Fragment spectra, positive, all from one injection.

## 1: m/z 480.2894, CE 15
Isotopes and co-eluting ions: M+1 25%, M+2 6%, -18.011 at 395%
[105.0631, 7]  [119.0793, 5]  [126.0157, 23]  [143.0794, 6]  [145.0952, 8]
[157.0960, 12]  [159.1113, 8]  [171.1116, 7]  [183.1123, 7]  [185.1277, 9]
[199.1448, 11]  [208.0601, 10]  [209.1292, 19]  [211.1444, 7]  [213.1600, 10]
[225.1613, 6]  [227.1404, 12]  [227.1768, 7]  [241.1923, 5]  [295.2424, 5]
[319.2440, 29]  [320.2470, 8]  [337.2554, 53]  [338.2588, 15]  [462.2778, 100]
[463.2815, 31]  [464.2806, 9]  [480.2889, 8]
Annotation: Mass differences fit H2O to 462.2778. Formula candidates: C21H42N3O9+ (96% of fragment height). It comes off at 8.8 min.

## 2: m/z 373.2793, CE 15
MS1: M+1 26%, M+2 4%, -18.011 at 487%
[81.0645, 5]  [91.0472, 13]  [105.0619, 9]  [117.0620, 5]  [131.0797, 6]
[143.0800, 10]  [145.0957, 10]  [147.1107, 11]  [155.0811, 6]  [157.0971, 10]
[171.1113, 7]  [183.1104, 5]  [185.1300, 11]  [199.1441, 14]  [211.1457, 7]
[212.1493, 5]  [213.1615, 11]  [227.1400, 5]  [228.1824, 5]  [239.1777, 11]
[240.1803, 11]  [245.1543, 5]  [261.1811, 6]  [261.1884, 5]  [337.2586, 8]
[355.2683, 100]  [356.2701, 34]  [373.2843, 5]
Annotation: Mass differences fit H2O to 355.2683. Ion formula probably C18H37N4O4+. This spectrum alone may not be enough to confirm it. (p = 0.79). It comes off at 9.9 min.

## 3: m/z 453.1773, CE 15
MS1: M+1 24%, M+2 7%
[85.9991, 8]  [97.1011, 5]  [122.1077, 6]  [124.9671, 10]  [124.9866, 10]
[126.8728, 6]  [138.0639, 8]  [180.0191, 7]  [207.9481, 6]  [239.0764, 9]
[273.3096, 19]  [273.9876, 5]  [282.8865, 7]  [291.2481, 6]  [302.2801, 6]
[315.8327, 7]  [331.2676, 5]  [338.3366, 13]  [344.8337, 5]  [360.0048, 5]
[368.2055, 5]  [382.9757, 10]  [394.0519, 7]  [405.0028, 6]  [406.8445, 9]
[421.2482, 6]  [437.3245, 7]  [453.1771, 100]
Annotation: Unassigned. It comes off at 10.7 min.

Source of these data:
MS platform: Waters SYNAPT G2-S
